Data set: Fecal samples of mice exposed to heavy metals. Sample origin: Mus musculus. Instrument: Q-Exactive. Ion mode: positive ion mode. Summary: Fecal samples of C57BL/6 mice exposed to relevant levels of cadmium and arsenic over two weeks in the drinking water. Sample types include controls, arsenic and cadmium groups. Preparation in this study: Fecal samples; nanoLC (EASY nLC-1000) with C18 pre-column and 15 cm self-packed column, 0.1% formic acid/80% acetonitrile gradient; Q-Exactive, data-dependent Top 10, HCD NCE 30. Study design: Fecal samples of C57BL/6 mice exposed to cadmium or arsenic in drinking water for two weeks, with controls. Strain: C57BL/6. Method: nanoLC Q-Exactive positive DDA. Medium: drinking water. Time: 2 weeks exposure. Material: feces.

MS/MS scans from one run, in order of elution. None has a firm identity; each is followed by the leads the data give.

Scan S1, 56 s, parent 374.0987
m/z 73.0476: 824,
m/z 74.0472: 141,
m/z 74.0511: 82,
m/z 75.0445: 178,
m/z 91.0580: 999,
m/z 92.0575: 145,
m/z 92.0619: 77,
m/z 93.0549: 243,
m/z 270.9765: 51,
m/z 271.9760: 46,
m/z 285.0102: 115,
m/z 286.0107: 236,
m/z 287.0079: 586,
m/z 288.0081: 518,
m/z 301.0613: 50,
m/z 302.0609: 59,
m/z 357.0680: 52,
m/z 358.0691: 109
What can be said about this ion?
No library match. Formula: undetermined. Low-mass fragments fit 93.0549 C3H9O3+, 75.0445 C3H7O2+.

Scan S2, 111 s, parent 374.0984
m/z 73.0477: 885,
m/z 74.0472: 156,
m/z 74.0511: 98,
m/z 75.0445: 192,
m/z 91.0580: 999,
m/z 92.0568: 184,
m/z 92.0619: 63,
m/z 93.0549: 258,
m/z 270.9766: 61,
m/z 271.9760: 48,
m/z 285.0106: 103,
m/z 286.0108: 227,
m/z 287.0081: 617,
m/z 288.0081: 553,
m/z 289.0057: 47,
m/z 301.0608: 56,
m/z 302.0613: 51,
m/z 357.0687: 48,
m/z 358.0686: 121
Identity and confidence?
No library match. Formula: undetermined. Low-mass fragments fit 93.0549 C3H9O3+, 75.0445 C3H7O2+.

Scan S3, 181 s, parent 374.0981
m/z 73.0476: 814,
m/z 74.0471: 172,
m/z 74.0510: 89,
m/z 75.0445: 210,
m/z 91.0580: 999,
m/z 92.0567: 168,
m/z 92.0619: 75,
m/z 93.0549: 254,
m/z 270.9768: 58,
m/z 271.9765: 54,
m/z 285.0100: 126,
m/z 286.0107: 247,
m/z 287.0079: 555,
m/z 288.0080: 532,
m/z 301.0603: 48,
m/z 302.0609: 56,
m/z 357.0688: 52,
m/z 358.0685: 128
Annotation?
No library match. Formula: undetermined. Low-mass fragments fit 93.0549 C3H9O3+, 75.0445 C3H7O2+.

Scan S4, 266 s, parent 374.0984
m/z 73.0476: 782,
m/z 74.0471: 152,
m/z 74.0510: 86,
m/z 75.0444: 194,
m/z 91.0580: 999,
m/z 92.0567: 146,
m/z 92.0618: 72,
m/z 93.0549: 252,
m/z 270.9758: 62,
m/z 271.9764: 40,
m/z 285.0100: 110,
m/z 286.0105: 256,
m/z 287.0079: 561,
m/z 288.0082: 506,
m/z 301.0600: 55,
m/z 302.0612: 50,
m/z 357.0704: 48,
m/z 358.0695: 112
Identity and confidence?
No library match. Formula: undetermined. Low-mass fragments fit 93.0549 C3H9O3+, 75.0444 C3H7O2+.

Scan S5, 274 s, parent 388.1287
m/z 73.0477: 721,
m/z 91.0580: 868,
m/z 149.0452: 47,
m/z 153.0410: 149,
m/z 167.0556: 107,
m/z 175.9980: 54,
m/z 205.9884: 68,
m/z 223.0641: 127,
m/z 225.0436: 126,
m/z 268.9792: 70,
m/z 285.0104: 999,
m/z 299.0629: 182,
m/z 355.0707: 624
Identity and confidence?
Likely siloxane background ion.

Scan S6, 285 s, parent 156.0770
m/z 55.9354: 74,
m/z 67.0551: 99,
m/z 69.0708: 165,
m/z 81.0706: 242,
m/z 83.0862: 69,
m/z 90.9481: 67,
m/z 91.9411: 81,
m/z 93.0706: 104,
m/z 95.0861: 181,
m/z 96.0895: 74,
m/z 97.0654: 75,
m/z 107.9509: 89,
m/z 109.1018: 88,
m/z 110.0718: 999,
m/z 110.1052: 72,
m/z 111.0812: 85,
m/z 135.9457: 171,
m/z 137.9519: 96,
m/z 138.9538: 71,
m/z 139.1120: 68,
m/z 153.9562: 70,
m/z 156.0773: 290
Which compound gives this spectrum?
[M+H]+ of C6H9N3O2; best candidate, uncertain: histidine, NC(Cc1c[nH]cn1)C(=O)O.
Ranked candidates for C6H9N3O2 [M+H]+: histidine, NC(Cc1c[nH]cn1)C(=O)O (66%) | something else (34%)

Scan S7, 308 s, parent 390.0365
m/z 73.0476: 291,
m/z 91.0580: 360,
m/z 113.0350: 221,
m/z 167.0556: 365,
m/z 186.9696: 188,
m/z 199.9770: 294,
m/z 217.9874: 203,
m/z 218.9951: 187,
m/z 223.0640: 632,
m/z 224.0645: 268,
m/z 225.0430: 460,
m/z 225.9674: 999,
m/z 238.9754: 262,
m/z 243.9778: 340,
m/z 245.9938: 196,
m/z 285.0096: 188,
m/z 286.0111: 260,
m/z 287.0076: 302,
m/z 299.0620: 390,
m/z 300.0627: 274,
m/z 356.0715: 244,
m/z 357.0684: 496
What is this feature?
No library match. Formula: undetermined. Losses from the precursor: C6H10O4 to 243.9778. Low-mass fragments fit 113.0350 C4H5N2O2+.

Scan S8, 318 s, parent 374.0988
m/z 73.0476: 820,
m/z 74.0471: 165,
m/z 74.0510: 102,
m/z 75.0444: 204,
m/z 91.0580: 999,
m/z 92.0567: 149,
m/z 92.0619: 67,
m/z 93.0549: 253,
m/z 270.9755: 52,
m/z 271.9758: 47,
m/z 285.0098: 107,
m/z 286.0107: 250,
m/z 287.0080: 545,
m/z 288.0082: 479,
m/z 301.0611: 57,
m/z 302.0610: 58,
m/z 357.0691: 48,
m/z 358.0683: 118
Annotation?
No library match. Formula: undetermined. Low-mass fragments fit 93.0549 C3H9O3+, 75.0444 C3H7O2+.

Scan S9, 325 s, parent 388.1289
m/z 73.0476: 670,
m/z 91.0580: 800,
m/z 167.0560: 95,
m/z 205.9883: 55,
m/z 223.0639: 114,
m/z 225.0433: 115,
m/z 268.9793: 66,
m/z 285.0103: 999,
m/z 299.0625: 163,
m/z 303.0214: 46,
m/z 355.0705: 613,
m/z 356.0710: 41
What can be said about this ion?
Likely siloxane background ion.

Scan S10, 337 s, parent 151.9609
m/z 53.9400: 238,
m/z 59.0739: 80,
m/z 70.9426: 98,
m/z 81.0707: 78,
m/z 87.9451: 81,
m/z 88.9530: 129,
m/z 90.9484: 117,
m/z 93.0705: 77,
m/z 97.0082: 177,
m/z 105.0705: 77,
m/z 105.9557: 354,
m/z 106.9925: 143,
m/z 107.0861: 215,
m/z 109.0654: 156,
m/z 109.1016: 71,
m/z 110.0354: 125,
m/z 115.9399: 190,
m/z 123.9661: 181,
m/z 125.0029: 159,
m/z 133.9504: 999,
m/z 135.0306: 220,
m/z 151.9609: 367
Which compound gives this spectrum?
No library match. Formula: undetermined. Losses from the precursor: H2O to 133.9504, CO to 123.9661, 2 H2O to 115.9399, CH2O2 to 105.9557.

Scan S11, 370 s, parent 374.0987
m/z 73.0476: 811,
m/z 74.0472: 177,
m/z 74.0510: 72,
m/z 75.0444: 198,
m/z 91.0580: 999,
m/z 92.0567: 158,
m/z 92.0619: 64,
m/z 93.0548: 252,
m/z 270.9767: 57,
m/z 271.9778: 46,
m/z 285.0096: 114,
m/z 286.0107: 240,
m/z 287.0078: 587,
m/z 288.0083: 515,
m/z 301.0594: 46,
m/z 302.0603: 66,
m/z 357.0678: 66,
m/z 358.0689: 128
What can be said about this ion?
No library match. Formula: undetermined. Low-mass fragments fit 93.0548 C3H9O3+, 75.0444 C3H7O2+.

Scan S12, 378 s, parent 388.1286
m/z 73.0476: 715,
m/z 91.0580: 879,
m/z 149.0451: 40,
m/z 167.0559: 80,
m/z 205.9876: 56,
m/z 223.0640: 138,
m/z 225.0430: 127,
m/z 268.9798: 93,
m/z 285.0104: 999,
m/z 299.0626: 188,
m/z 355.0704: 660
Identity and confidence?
Likely siloxane background ion.

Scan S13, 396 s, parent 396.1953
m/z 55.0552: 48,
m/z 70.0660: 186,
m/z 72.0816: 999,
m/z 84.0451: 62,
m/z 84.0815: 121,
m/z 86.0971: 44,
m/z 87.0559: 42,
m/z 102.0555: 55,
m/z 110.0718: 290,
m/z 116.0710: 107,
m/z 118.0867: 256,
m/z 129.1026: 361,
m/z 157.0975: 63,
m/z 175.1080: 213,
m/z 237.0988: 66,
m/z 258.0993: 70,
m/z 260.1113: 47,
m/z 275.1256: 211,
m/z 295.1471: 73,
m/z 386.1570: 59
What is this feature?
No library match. Formula: undetermined. Low-mass fragments fit 118.0867 C5H12NO2+, 116.0710 C5H10NO2+, 84.0815 C5H10N+, 72.0816 C4H10N+, 70.0660 C4H8N+.

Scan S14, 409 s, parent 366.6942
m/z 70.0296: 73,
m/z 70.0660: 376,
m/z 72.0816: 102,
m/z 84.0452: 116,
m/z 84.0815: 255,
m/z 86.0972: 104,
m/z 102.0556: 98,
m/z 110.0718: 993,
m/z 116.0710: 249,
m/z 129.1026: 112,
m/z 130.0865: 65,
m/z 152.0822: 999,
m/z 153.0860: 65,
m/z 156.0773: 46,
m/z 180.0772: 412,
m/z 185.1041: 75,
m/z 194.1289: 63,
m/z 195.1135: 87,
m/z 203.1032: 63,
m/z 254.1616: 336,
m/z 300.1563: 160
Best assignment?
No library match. Formula: undetermined. Low-mass fragments fit 152.0822 C7H10N3O+, 116.0710 C5H10NO2+, 84.0815 C5H10N+, 84.0452 C4H6NO+, 70.0660 C4H8N+.

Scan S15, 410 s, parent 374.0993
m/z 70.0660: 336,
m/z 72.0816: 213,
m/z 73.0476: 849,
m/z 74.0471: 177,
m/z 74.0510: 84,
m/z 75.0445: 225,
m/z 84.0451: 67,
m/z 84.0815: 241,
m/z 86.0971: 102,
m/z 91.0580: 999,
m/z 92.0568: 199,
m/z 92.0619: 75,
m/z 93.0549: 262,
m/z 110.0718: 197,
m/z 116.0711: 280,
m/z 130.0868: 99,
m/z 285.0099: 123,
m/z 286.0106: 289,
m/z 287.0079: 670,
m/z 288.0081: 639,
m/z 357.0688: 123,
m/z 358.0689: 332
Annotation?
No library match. Formula: undetermined. Low-mass fragments fit 116.0711 C5H10NO2+, 93.0549 C3H9O3+, 84.0815 C5H10N+, 75.0445 C3H7O2+, 70.0660 C4H8N+.

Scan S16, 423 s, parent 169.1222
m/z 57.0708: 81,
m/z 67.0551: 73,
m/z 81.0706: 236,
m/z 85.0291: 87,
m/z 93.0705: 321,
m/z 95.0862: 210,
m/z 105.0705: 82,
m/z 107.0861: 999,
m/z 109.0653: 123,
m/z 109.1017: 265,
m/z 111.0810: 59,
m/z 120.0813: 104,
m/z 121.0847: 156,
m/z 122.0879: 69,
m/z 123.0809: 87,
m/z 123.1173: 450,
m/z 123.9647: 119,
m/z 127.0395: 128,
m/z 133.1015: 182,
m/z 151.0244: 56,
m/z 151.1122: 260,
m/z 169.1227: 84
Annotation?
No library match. Formula candidates: C10H17O2+ (80% of fragment height). Assuming C10H17O2+: fragments: 151.1122 C10H15O+, 123.1173 C9H15+, 109.1017 C8H13+, 107.0861 C8H11+, 93.0705 C7H9+, 81.0706 C6H9+. Losses from the precursor: H2O to 151.1122, 2 H2O to 133.1015, CH2O2 to 123.1173, C2H4O2 to 109.1017.

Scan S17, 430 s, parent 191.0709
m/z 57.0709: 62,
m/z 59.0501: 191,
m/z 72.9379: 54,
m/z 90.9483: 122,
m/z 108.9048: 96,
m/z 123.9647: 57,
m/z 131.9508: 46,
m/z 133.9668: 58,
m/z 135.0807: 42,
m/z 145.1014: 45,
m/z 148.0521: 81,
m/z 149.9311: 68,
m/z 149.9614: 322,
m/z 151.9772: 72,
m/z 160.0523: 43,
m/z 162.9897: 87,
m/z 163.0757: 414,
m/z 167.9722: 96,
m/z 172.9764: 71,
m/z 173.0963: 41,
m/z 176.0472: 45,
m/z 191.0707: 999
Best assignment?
Main product ions: 163.0757 C10H11O2+, 135.0807 C9H11O+, 59.0501 C3H7O+. Ion formula probably C11H11O3+.

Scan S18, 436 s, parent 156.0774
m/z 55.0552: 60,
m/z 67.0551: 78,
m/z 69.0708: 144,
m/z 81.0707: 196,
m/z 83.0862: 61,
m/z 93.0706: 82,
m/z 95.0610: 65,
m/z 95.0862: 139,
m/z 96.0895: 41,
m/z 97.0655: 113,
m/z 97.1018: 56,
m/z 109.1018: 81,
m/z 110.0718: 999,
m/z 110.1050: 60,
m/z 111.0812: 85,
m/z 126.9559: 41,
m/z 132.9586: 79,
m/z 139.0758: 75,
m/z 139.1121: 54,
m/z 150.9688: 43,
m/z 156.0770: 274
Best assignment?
[M+H]+ of C6H9N3O2; a weak lead is histidine, NC(Cc1c[nH]cn1)C(=O)O or something close to it.
Ranked candidates for C6H9N3O2 [M+H]+: histidine, NC(Cc1c[nH]cn1)C(=O)O (24%) | something else (76%)

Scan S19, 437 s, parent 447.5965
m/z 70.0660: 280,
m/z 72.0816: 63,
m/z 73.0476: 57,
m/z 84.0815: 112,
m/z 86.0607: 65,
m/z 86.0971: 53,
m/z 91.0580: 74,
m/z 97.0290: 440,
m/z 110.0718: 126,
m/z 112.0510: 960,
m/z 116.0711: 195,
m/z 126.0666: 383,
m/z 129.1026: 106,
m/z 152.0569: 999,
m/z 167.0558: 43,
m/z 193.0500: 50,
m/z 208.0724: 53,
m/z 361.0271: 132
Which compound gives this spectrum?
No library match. Formula: undetermined. Low-mass fragments fit 126.0666 C5H8N3O+, 116.0711 C5H10NO2+, 97.0290 C5H5O2+, 84.0815 C5H10N+, 70.0660 C4H8N+.

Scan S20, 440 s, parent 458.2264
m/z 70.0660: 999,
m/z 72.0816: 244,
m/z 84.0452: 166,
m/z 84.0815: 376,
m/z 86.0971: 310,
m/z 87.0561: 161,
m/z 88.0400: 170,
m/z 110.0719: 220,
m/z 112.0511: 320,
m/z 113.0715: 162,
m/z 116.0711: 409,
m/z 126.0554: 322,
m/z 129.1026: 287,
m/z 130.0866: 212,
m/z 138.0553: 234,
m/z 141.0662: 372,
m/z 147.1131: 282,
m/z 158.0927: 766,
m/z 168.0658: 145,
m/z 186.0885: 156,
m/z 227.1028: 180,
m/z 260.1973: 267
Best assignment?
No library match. Formula: undetermined. Low-mass fragments fit 158.0927 C6H12N3O2+, 141.0662 C6H9N2O2+, 116.0711 C5H10NO2+, 84.0815 C5H10N+, 70.0660 C4H8N+.

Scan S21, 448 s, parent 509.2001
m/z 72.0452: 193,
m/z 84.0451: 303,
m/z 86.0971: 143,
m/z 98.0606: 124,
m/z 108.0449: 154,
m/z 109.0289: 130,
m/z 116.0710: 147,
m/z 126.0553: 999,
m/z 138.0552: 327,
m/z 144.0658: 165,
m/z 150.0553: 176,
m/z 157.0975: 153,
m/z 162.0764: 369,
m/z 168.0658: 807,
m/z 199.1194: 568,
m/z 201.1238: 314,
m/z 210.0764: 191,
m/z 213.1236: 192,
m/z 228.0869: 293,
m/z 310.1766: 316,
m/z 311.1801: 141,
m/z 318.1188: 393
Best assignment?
Peaks explained: 168.0658 C8H10NO3+, 126.0553 C6H8NO2+. Ion formula probably C20H33N2O13+.

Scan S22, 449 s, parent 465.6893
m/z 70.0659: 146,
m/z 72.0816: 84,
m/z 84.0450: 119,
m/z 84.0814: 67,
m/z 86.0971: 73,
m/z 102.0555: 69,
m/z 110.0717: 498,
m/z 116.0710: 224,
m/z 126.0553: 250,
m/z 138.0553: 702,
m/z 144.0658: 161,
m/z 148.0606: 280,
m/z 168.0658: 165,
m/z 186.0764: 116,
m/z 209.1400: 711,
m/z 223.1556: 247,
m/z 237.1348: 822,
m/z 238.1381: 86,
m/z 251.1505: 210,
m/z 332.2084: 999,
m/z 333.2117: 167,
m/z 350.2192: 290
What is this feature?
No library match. Formula: undetermined. Low-mass fragments fit 144.0658 C6H10NO3+, 116.0710 C5H10NO2+, 84.0450 C4H6NO+, 72.0816 C4H10N+, 70.0659 C4H8N+.
